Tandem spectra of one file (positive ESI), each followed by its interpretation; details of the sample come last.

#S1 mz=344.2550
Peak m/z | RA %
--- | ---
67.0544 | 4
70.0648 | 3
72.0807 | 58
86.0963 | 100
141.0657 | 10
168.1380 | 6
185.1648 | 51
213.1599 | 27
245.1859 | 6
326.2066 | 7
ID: [M+H]+ of C17H33N3O4; a weak lead is Val-Leu-Ile, CCC(C)C(NC(=O)C(CC(C)C)NC(=O)C(N)C(C)C)C(=O)O or something close to it. Class: Polypeptides. Retention time: 4.3 min.
Assigned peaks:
- 72.0807: C4H10N+
- 86.0963: C5H12N+
- 141.0657: C6H9N2O2+
- 168.1380: C10H18NO+
- 185.1648: C10H21N2O+
- 213.1599: C11H21N2O2+
- 245.1859: C12H25N2O3+ (C5H9NO lost)
Structure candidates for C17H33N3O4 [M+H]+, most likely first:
- Val-Ile-Ile, CCC(C)C(NC(=O)C(NC(=O)C(N)C(C)C)C(C)CC)C(=O)O 6%
- Val-Ile-Leu, CCC(C)C(NC(=O)C(N)C(C)C)C(=O)NC(CC(C)C)C(=O)O 4%
- Val-Leu-Ile, CCC(C)C(NC(=O)C(CC(C)C)NC(=O)C(N)C(C)C)C(=O)O 3%
- none of these 87%

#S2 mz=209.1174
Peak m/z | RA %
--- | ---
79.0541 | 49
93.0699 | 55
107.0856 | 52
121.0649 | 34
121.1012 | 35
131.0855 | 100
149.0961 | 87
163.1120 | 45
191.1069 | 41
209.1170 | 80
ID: [M+H-H2O]+ of C12H18O4; a weak lead is 12-hydroxyjasmonic acid, O=C(O)CC1CCC(=O)C1CC=CCCO or something close to it. Retention time: 4.2 min.
Assigned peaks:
- 79.0541: C6H7+
- 93.0699: C7H9+
- 107.0856: C8H11+
- 121.0649: C8H9O+ (C4H8O2 lost)
- 121.1012: C9H13+ (C3H4O3 lost)
- 131.0855: C10H11+ (C2H6O3 lost)
- 149.0961: C10H13O+ (C2H4O2 lost)
- 163.1120: C11H15O+ (CH2O2 lost)
- 191.1069: C12H15O2+ (H2O lost)
- 209.1170: C12H17O3+ precursor
Structure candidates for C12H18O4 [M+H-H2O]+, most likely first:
- 12-hydroxyjasmonic acid, O=C(O)CC1CCC(=O)C1CC=CCCO 23%
- 4'-hydroxyjasmonic acid, CC(O)C=CCC1C(=O)CCC1CC(=O)O 6%
- none of these 71%

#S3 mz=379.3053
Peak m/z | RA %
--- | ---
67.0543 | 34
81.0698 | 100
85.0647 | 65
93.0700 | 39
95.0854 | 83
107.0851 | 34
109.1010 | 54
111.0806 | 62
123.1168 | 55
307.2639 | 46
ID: By mass alone: 123.1168 C9H15+, 111.0806 C7H11O+, 109.1010 C8H13+, 107.0851 C8H11+, 95.0854 C7H11+, 93.0700 C7H9+, 85.0647 C5H9O+, 81.0698 C6H9+, 67.0543 C5H7+. Retention time: 4.7 min.

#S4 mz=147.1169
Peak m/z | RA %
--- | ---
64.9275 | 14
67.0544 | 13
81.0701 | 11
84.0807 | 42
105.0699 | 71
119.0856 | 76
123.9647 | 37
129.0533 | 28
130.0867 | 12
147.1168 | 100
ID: Precursor loses C2H4 to 119.0856, C3H6 to 105.0699. By mass alone: 119.0856 C9H11+, 105.0699 C8H9+, 81.0701 C6H9+, 67.0544 C5H7+. Retention time: 4.5 min.

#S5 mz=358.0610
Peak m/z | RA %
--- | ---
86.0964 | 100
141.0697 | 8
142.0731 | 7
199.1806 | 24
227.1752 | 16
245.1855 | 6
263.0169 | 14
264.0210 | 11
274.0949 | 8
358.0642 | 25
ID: By mass alone: 141.0697 C11H9+, 86.0964 C5H12N+. Possible markers: 86.0964 (leucine or isoleucine immonium). Retention time: 4.4 min.

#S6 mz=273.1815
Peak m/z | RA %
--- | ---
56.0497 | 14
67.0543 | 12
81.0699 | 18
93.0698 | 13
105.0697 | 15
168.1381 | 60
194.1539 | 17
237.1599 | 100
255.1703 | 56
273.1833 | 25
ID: Precursor loses H2O to 255.1703, 2 H2O to 237.1599. Tentative formulas, best first: C13H25N2O4+ 0.82. Top candidate: [M+H]+ of C13H24N2O4. Under C13H25N2O4+: peaks explained: 255.1703 C13H23N2O3+, 237.1599 C13H21N2O2+, 194.1539 C12H20NO+, 168.1381 C10H18NO+, 105.0697 C8H9+, 93.0698 C7H9+, 81.0699 C6H9+, 67.0543 C5H7+, 56.0497 C3H6N+. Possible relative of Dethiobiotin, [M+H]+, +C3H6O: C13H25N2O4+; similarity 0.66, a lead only. Retention time: 4.6 min.

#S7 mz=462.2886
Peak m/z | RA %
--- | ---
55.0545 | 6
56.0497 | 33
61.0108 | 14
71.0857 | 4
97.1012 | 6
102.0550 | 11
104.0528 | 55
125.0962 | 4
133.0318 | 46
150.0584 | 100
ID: Tentative composition C23H44NO6S+. Retention time: 4.6 min.
Assigned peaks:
- 55.0545: C4H7+
- 56.0497: C3H6N+
- 61.0108: C2H5S+
- 71.0857: C5H11+
- 97.1012: C7H13+
- 102.0550: C4H8NO2+
- 104.0528: C4H10NS+
- 125.0962: C8H13O+
- 133.0318: C5H9O2S+
- 150.0584: C5H12NO2S+

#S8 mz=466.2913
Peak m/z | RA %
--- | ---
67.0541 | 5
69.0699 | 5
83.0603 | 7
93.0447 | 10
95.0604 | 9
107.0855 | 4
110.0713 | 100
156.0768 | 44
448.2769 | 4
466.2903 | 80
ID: Tentative composition C24H40N3O6+. Retention time: 4.5 min.
Assigned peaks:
- 67.0541: C5H7+
- 69.0699: C5H9+
- 83.0603: C4H7N2+
- 93.0447: C5H5N2+
- 95.0604: C5H7N2+
- 107.0855: C8H11+
- 110.0713: C5H8N3+
- 156.0768: C6H10N3O2+
- 466.2903: C24H40N3O6+ precursor

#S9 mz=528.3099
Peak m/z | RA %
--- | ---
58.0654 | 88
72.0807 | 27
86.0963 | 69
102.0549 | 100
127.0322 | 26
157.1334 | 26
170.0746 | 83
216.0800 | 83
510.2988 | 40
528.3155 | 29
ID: Precursor loses H2O to 510.2988. Tentative formulas, best first: C26H46N3O6S+ 0.82. Top candidate: [M+H]+ of C26H45N3O6S. Under C26H46N3O6S+: assigned ions: 510.2988 C26H44N3O5S+, 170.0746 C7H12N3S+, 157.1334 C8H17N2O+, 127.0322 C5H7N2S+, 102.0549 C4H8NO2+, 86.0963 C5H12N+, 72.0807 C4H10N+, 58.0654 C3H8N+. Retention time: 4.7 min.

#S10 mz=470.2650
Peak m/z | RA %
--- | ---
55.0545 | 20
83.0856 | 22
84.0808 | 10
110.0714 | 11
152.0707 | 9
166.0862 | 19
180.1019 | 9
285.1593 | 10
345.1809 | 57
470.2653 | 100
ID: By mass alone: 152.0707 C8H10NO2+, 110.0714 C5H8N3+, 84.0808 C5H10N+, 83.0856 C6H11+, 55.0545 C4H7+. Possible markers: 110.0714 (histidine immonium), 84.0808 (lysine or pipecolate immonium). Tentative formulas, best first: C26H36N3O5+ 0.46. Retention time: 4.6 min.

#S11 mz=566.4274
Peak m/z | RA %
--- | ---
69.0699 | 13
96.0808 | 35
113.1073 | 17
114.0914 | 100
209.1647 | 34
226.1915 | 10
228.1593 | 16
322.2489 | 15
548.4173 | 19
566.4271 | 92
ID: Tentatively O=C1CCCCCNC(=O)CCCCCNC(=O)CCCCCNC(=O)CCCCCNC(=O)CCCCCN1 (C30H55N5O5, [M+H]+). Retention time: 4.3 min.
Assigned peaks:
- 69.0699: C5H9+
- 96.0808: C6H10N+
- 113.1073: C6H13N2+
- 114.0914: C6H12NO+
- 209.1647: C12H21N2O+
- 226.1915: C12H24N3O+
- 228.1593: C12H22NO3+
- 322.2489: C18H32N3O2+
- 548.4173: C30H54N5O4+ (H2O lost)
- 566.4271: C30H56N5O5+ precursor
Structure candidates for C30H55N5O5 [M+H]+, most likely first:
- O=C1CCCCCNC(=O)CCCCCNC(=O)CCCCCNC(=O)CCCCCNC(=O)CCCCCN1 57%
- none of these 43%

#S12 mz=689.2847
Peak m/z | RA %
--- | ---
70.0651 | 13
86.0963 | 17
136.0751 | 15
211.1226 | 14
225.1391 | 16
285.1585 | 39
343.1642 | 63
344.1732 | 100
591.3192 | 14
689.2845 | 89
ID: By mass alone: 86.0963 C5H12N+, 70.0651 C4H8N+. Possible markers: 86.0963 (leucine or isoleucine immonium). Retention time: 4.4 min.

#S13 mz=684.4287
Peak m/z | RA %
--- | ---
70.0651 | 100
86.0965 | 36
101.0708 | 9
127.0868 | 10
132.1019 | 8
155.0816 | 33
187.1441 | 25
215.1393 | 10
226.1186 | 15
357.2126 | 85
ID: Tentative composition C32H58N7O9+. Retention time: 4.5 min.
Assigned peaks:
- 70.0651: C4H8N+
- 86.0965: C5H12N+
- 101.0708: C4H9N2O+
- 127.0868: C6H11N2O+
- 132.1019: C6H14NO2+
- 155.0816: C7H11N2O2+
- 187.1441: C9H19N2O2+
- 215.1393: C10H19N2O3+
- 226.1186: C10H16N3O3+

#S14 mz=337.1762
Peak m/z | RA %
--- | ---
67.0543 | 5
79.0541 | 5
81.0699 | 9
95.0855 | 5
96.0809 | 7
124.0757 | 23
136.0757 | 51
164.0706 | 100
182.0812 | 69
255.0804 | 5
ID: Tentative composition C17H25N2O5+. Another ion of the same compound would help confirm this. Retention time: 4.5 min.
Assigned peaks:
- 67.0543: C5H7+
- 79.0541: C6H7+
- 81.0699: C6H9+
- 95.0855: C7H11+
- 96.0809: C6H10N+
- 124.0757: C7H10NO+
- 136.0757: C8H10NO+
- 164.0706: C9H10NO2+
- 182.0812: C9H12NO3+

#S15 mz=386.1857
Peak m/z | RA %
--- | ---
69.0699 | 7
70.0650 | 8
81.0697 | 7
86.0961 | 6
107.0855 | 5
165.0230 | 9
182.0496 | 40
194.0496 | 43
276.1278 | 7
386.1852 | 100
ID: By mass alone: 107.0855 C8H11+, 86.0961 C5H12N+, 81.0697 C6H9+, 70.0650 C4H8N+, 69.0699 C5H9+. Possible markers: 70.0650 (proline immonium). Retention time: 4.3 min.

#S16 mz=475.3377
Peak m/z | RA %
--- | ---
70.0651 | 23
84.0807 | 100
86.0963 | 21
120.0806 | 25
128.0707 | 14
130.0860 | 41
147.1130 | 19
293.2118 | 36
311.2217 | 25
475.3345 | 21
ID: Tentative composition C24H47N2O7+. Retention time: 4.5 min.
Assigned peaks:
- 70.0651: C4H8N+
- 84.0807: C5H10N+
- 86.0963: C5H12N+
- 120.0806: C8H10N+
- 128.0707: C6H10NO2+
- 130.0860: C6H12NO2+
- 147.1130: C6H15N2O2+
- 311.2217: C18H31O4+
- 475.3345: C24H47N2O7+ precursor

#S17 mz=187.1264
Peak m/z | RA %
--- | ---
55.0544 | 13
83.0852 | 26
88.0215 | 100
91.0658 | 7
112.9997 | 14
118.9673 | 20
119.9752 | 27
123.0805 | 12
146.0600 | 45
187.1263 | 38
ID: Tentatively 3-cyclohexyl-1,1-dimethylthiourea, CN(C)C(=S)NC1CCCCC1 (C9H18N2S, [M+H]+). Retention time: 4.2 min.
Assigned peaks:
- 55.0544: C4H7+
- 83.0852: C6H11+
- 88.0215: C3H6NS+ (C6H13N lost)
- 187.1263: C9H19N2S+ precursor
Structure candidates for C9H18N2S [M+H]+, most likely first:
- 3-cyclohexyl-1,1-dimethylthiourea, CN(C)C(=S)NC1CCCCC1 70%
- none of these 30%

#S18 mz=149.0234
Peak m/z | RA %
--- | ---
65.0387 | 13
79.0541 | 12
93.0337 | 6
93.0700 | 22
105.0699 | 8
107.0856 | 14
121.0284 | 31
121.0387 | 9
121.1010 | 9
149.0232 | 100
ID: Composition C8H5O3+; not identified further. Retention time: 4.2 min.

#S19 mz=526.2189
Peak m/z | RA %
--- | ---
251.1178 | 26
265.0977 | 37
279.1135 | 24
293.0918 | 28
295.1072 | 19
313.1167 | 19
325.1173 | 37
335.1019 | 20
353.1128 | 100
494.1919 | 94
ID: Precursor loses CH4O to 494.1919. Tentative formulas, best first: C27H32N3O8+ 0.08. Retention time: 4.3 min.

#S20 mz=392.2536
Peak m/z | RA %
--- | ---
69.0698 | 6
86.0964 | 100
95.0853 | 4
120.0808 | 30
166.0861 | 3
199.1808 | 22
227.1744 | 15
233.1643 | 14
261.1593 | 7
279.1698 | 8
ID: [M+H]+ of C21H33N3O4; a weak lead is Leu-Leu-Phe, CC(C)CC(N)C(=O)NC(CC(C)C)C(=O)NC(Cc1ccccc1)C(=O)O or something close to it. Retention time: 4.5 min.
Assigned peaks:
- 69.0698: C5H9+
- 86.0964: C5H12N+
- 120.0808: C8H10N+
- 199.1808: C11H23N2O+
- 227.1744: C12H23N2O2+
- 233.1643: C14H21N2O+
- 261.1593: C15H21N2O2+
- 279.1698: C15H23N2O3+
Structure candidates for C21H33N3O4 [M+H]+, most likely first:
- Leu-Leu-Phe, CC(C)CC(N)C(=O)NC(CC(C)C)C(=O)NC(Cc1ccccc1)C(=O)O 21%
- Ile-Leu-Phe, CCC(C)C(N)C(=O)NC(CC(C)C)C(=O)NC(Cc1ccccc1)C(=O)O 5%
- Leu-Ile-Phe, CCC(C)C(NC(=O)C(N)CC(C)C)C(=O)NC(Cc1ccccc1)C(=O)O 5%
- Ile-Ile-Phe, CCC(C)C(N)C(=O)NC(C(=O)NC(Cc1ccccc1)C(=O)O)C(C)CC 4%
- none of these 65%

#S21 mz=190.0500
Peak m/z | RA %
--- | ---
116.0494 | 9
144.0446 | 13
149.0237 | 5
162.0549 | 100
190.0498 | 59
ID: [M+H]+ of C10H7NO3, probably Kynurenic acid, O=C(O)c1cc(=O)c2ccccc2[nH]1. Class: Quinolines and derivatives. Retention time: 4.5 min.
Assigned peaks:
- 116.0494: C8H6N+ (C2H2O3 lost)
- 144.0446: C9H6NO+ (CH2O2 lost)
- 149.0237: C8H5O3+ (C2H3N lost)
- 162.0549: C9H8NO2+ (CO lost)
- 190.0498: C10H8NO3+ precursor
Structure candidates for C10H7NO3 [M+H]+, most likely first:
- Kynurenic acid, O=C(O)c1cc(=O)c2ccccc2[nH]1 79%
- 8-hydroxy-2-quinolinecarboxylic acid, O=C(O)c1ccc2cccc(O)c2n1 5%
- none of these 16%

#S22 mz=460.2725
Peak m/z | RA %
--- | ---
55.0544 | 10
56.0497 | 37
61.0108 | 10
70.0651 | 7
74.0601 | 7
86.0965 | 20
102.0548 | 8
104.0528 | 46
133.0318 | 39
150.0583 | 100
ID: Ion C23H42NO6S+, likely [M+H]+ of C23H41NO6S; structure open. Retention time: 4.5 min.
Assigned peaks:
- 55.0544: C4H7+
- 56.0497: C3H6N+
- 61.0108: C2H5S+
- 70.0651: C4H8N+
- 74.0601: C3H8NO+
- 86.0965: C5H12N+
- 102.0548: C4H8NO2+
- 104.0528: C4H10NS+
- 133.0318: C5H9O2S+
- 150.0583: C5H12NO2S+

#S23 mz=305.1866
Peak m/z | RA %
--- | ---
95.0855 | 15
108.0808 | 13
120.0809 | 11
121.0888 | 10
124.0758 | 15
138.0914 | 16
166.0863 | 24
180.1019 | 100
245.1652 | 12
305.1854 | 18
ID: Tentative composition C17H25N2O3+. This scan alone may not settle the call. Retention time: 4.6 min.
Assigned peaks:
- 95.0855: C7H11+
- 108.0808: C7H10N+
- 120.0809: C8H10N+
- 124.0758: C7H10NO+
- 138.0914: C8H12NO+
- 166.0863: C9H12NO2+
- 180.1019: C10H14NO2+
- 245.1652: C15H21N2O+ (C2H4O2 lost)
- 305.1854: C17H25N2O3+ precursor

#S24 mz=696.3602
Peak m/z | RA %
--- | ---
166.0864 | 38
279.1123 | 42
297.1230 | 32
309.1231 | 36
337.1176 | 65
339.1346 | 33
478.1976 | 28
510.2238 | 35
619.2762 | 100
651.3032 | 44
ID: Precursor loses C2H7N to 651.3032. By mass alone: 166.0864 C9H12NO2+. Retention time: 4.6 min.

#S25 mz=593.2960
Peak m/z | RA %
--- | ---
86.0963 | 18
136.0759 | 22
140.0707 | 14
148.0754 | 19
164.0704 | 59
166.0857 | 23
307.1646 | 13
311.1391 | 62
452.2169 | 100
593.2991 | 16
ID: Ion C32H41N4O7+, likely [M+H]+ of C32H40N4O7; structure open. Class: Tetrapyrroles and derivatives. Retention time: 4.4 min.
Assigned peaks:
- 86.0963: C5H12N+
- 136.0759: C8H10NO+
- 140.0707: C7H10NO2+
- 148.0754: C9H10NO+
- 164.0704: C9H10NO2+
- 166.0857: C9H12NO2+
- 307.1646: C16H23N2O4+
- 311.1391: C18H19N2O3+
- 452.2169: C25H30N3O5+
- 593.2991: C32H41N4O7+ precursor

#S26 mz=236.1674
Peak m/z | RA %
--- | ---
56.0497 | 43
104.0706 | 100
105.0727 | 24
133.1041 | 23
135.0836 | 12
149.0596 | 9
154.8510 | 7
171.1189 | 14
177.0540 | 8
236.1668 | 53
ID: Tentative formulas, best first: C11H26NO2S+ 0.70. Top candidate: [M+H]+ of C11H25NO2S. Under C11H26NO2S+: main product ions: 135.0836 C6H15OS+, 133.1041 C7H17S+, 104.0706 C4H10NO2+, 56.0497 C3H6N+. Retention time: 4.7 min.

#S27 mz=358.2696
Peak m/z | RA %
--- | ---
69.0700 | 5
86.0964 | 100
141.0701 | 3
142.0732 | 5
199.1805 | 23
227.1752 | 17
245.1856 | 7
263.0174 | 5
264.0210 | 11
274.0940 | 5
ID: Ion C18H36N3O4+, likely [M+H]+ of C18H35N3O4; structure open. Retention time: 4.4 min.
Assigned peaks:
- 69.0700: C5H9+
- 86.0964: C5H12N+
- 199.1805: C11H23N2O+
- 227.1752: C12H23N2O2+
- 245.1856: C12H25N2O3+
Structure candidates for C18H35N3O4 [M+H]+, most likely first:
- Ile-Ile-Ile, CCC(C)C(N)C(=O)NC(C(=O)NC(C(=O)O)C(C)CC)C(C)CC 9%
- Leu-leu-leu, CC(C)CC(N)C(=O)NC(CC(C)C)C(=O)NC(CC(C)C)C(=O)O 8%
- Ile-Leu-Ile, CCC(C)C(N)C(=O)NC(CC(C)C)C(=O)NC(C(=O)O)C(C)CC 4%
- Ile-Ile-Leu, CCC(C)C(N)C(=O)NC(C(=O)NC(CC(C)C)C(=O)O)C(C)CC 3%
- none of these 76%

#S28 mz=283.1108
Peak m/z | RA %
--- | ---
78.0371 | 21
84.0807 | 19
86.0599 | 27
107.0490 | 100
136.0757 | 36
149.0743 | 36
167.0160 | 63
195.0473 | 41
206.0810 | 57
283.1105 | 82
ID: Ion C13H19N2O3S+, likely [M+H]+ of C13H18N2O3S; structure open. This scan alone may not settle the call. Retention time: 4.4 min.
Assigned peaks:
- 78.0371: C2H8NS+
- 84.0807: C5H10N+
- 86.0599: C4H8NO+
- 107.0490: C7H7O+
- 136.0757: C8H10NO+
- 149.0743: C5H13N2OS+
- 167.0160: C8H7O2S+
- 195.0473: C10H11O2S+ (C3H8N2O lost)
- 206.0810: C11H12NO3+ (C2H7NS lost)
- 283.1105: C13H19N2O3S+ precursor
Structure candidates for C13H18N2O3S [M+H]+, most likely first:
- O=C(CCN=C(O)Cc1ccc(O)cc1)NCCS (in silico) 10%
- none of these 90%

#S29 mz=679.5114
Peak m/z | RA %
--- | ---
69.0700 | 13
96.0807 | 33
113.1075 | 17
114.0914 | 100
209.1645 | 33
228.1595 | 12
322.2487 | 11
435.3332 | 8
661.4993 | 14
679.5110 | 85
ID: [M+H]+ of C36H66N6O6, probably O=C1CCCCCNC(=O)CCCCCNC(=O)CCCCCNC(=O)CCCCCNC(=O)CCCCCNC(=O)CCCCCN1. Class: Lactams. Retention time: 4.5 min.
Assigned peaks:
- 69.0700: C5H9+
- 96.0807: C6H10N+
- 113.1075: C6H13N2+
- 114.0914: C6H12NO+
- 209.1645: C12H21N2O+
- 228.1595: C12H22NO3+
- 322.2487: C18H32N3O2+
- 435.3332: C24H43N4O3+
- 661.4993: C36H65N6O5+ (H2O lost)
- 679.5110: C36H67N6O6+ precursor
Structure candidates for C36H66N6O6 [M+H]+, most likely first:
- O=C1CCCCCNC(=O)CCCCCNC(=O)CCCCCNC(=O)CCCCCNC(=O)CCCCCNC(=O)CCCCCN1 74%
- none of these 26%

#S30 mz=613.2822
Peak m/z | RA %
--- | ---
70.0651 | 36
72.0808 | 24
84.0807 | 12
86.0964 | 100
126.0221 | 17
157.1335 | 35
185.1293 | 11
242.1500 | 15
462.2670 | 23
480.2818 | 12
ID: [M+NH4]+ of C26H45NO10S2; a weak lead is 3-Sulfocholyltaurine, CC(CCC(=O)NCCS(=O)(=O)O)C1CCC2C3C(O)CC4CC(OS(=O)(=O)O)CCC4(C)C3CC(O)C12C or something close to it. This scan alone may not settle the call. Retention time: 4.5 min.
Assigned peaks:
- 70.0651: C4H8N+
- 72.0808: C4H10N+
- 84.0807: C5H10N+
- 86.0964: C5H12N+
- 126.0221: C2H8NO3S+
- 157.1335: C8H17N2O+
- 185.1293: C9H17N2O2+
Structure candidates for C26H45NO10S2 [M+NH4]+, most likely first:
- 3-Sulfocholyltaurine, CC(CCC(=O)NCCS(=O)(=O)O)C1CCC2C3C(O)CC4CC(OS(=O)(=O)O)CCC4(C)C3CC(O)C12C 13%
- CC(CCC(=O)NCCS(=O)(=O)O)C1CCC2C3C(OS(=O)(=O)O)CC4CC(O)CCC4(C)C3CC(O)C12C 6%
- CC(CCC(=O)NCCS(=O)(=O)O)C1CCC2C3C(OS(=O)(=O)O)C(O)C4CC(O)CCC4(C)C3CCC12C 4%
- none of these 77%

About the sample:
Organism or sample type: Mus musculus
MS platform: Q Exactive
Study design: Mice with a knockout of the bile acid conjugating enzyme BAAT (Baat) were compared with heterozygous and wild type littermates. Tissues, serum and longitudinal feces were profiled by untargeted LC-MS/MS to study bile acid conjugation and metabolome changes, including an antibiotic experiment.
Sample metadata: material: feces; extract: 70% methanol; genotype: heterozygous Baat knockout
Data set: BAAT knockout mouse metabolome
